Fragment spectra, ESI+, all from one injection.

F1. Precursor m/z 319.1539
319.1538 100 C18H23O5+ precursor
302.1407 23
273.1485 20 C17H21O3+ (CH2O2 lost)
301.1440 19 C18H21O4+ (H2O lost)
255.1379 18 C17H19O2+ (CH2O2 + H2O lost)
227.1437 18 C16H19O+ (C2H4O4 lost)
159.1166 18 C12H15+
302.1755 18
301.1123 17
145.1012 10 C11H13+
187.1111 10 C13H15O+
213.1277 9 C15H17O+
185.1324 9 C14H17+
119.0853 8 C9H11+
Which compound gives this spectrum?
Ion C18H23O5+, likely [M+H]+ of C18H22O5; structure open. It comes off at 5.5 min.

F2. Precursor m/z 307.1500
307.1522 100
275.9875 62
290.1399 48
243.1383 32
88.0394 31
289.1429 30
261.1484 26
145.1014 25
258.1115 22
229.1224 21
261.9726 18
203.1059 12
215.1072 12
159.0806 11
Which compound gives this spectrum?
By mass alone: 145.1014 C11H13+, 88.0394 C3H6NO2+. It comes off at 5.5 min.

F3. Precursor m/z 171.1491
171.1492 100 C9H19N2O+ precursor
89.0710 82 C3H9N2O+ (C6H10 lost)
148.9771 13
83.0857 13 C6H11+ (C3H8N2O lost)
130.9664 6
148.0185 5
97.0077 5
130.0079 4
90.0744 3
125.9609 3
107.9505 3
100.1121 3
120.0235 2
88.9526 2
What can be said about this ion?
Ion C9H19N2O+, likely [M+H]+ of C9H18N2O; structure open. A better scan would help confirm this. It comes off at 5.5 min.
Structure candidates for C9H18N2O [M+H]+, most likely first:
  2-amino-N-cyclohexylpropanamide, CC(N)C(=O)NC1CCCCC1 (16%)
  1-Cyclohexyl-3-ethylurea, CCNC(=O)NC1CCCCC1 (6%)
  other (78%)

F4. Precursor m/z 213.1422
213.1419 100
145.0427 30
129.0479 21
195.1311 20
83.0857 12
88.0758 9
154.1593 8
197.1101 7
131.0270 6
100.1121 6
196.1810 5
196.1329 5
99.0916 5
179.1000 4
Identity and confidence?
Precursor loses H2O to 195.1311. By mass alone: 154.1593 C10H20N+, 100.1121 C6H14N+, 99.0916 C5H11N2+, 83.0857 C6H11+. It comes off at 5.5 min.

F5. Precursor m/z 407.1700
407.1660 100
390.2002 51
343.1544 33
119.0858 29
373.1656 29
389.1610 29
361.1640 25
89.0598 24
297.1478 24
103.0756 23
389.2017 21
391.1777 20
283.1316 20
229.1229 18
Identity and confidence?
Precursor loses H2O to 389.1610, CH2O2 to 361.1640, CH2O2 + H2O to 343.1544. By mass alone: 119.0858 C9H11+, 89.0598 C4H9O2+. It comes off at 5.5 min.

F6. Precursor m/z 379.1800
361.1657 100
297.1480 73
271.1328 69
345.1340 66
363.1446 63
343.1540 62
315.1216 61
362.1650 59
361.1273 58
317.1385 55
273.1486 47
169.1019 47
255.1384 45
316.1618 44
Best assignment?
By mass alone: 169.1019 C13H13+. It comes off at 5.6 min.

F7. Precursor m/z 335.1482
335.1473 100 C18H23O6+ precursor
317.1389 33 C18H21O5+ (H2O lost)
318.1350 29
289.1431 26 C17H21O4+ (CH2O2 lost)
229.1223 23 C15H17O2+
243.1385 20 C16H19O2+ (C2H4O4 lost)
119.0855 17 C9H11+
299.1636 17
201.1276 16 C14H17O+
105.0703 16 C8H9+
299.1265 15 C18H19O4+ (2 H2O lost)
173.0966 14 C12H13O+
271.1323 13 C17H19O3+ (CH2O2 + H2O lost)
217.1228 9 C14H17O2+
What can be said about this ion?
Ion C18H23O6+, likely [M+H]+ of C18H22O6; structure open. It comes off at 5.6 min.

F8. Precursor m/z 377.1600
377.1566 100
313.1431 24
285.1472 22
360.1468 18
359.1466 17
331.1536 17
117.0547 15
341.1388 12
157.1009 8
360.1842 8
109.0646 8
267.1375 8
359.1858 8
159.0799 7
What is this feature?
Precursor loses 2 H2O to 341.1388, CH2O2 to 331.1536, CH2O2 + H2O to 313.1431. By mass alone: 157.1009 C12H13+, 117.0547 C5H9O3+. It comes off at 5.6 min.

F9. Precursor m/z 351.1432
351.1419 100 C18H23O7+ precursor
335.1483 42
287.1277 41 C17H19O4+ (CH2O2 + H2O lost)
305.1394 40 C17H21O5+ (CH2O2 lost)
289.1432 37 C17H21O4+ (CH2O3 lost)
317.1373 37
287.1634 36
333.1689 34
333.1321 34 C18H21O6+ (H2O lost)
173.0962 34 C12H13O+
107.0856 33 C8H11+
213.1281 32 C15H17O+
334.1668 31
157.1015 29 C12H13+
Annotation?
Ion C18H23O7+, likely [M+H]+ of C18H22O7; structure open. It comes off at 5.6 min.

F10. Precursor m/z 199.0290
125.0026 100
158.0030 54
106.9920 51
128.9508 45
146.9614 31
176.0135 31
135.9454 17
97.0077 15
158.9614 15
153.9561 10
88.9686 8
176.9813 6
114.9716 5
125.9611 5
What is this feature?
Likely inorganic or metal-containing ion. A better scan would help confirm this. It comes off at 5.6 min.

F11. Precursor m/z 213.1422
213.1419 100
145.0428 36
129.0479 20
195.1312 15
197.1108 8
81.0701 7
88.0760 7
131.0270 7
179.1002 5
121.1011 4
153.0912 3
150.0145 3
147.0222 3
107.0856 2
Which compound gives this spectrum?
Precursor loses H2O to 195.1312. By mass alone: 121.1011 C9H13+, 81.0701 C6H9+. It comes off at 5.6 min.

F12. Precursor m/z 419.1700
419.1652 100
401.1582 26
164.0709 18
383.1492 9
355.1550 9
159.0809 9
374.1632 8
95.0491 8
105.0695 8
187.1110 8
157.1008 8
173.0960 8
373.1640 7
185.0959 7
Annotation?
Ranked ion formulas (unconfirmed): C16H33Cl2N2O6+ 0.09. Precursor loses 2 H2O to 383.1492, CH2O2 to 373.1640, CH2O2 + H2O to 355.1550. By mass alone: 157.1008 C12H13+, 105.0695 C8H9+. It comes off at 5.7 min.

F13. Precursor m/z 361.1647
361.1634 100 C20H25O6+ precursor
343.1560 14 C20H23O5+ (H2O lost)
344.1544 14
255.1379 11 C17H19O2+
269.1524 9 C18H21O2+ (C2H4O4 lost)
297.1501 9 C19H21O3+ (CH2O2 + H2O lost)
119.0856 7 C9H11+
109.0647 6 C7H9O+
173.0959 6 C12H13O+
315.1607 5 C19H23O4+ (CH2O2 lost)
325.1430 5 C20H21O4+ (2 H2O lost)
111.0806 5 C7H11O+
131.0856 5 C10H11+
241.1220 5 C16H17O2+
What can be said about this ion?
[M+H]+ of C20H24O6; best candidate, uncertain: Triptolide, CC(C)C12OC1C1OC13C1(C)CCC4=C(COC4=O)C1CC1OC13C2O. It comes off at 5.7 min.
Structure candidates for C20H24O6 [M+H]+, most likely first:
  Triptolide, CC(C)C12OC1C1OC13C1(C)CCC4=C(COC4=O)C1CC1OC13C2O (61%)
  bipinnapterolide B, C=C(C)C1CCC2C(=O)OC3C2OC2(OC1C(=O)C1(C)OC12)C3C(=C)C (5%)
  C=C(C)C1CCC23OC2C(CC2(C)OC2C(=O)C=C(C)C(=O)C1)OC3=O (in silico) (4%)
  other (30%)

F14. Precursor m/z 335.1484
335.1479 100 C18H23O6+ precursor
81.0701 27 C6H9+
289.1455 27
271.1333 25 C17H19O3+ (CH2O2 + H2O lost)
317.1386 24 C18H21O5+ (H2O lost)
318.1354 17
243.1392 17 C16H19O2+ (C2H4O4 lost)
119.0857 15 C9H11+
229.1225 14 C15H17O2+
299.1274 13 C18H19O4+ (2 H2O lost)
317.1734 13
157.1017 9 C12H13+
255.1383 9 C17H19O2+ (CH4O4 lost)
107.0855 8 C8H11+
Which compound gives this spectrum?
Ion C18H23O6+, likely [M+H]+ of C18H22O6; structure open. It comes off at 5.7 min.

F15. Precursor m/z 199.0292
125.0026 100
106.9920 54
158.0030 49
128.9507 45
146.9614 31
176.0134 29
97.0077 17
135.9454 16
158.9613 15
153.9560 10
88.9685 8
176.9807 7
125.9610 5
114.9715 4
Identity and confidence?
Likely inorganic or metal-containing ion. A better scan would help confirm this. It comes off at 5.7 min.

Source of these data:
Source given for the study: environmental samples
Acquired on: Q Exactive
Preparation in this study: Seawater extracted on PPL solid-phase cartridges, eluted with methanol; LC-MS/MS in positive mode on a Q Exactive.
Method: positive mode
Material: seawater dissolved organic matter
Extract: PPL solid-phase extraction
Dataset: Marine DOM Hawaii K-Bay Survey
Keywords: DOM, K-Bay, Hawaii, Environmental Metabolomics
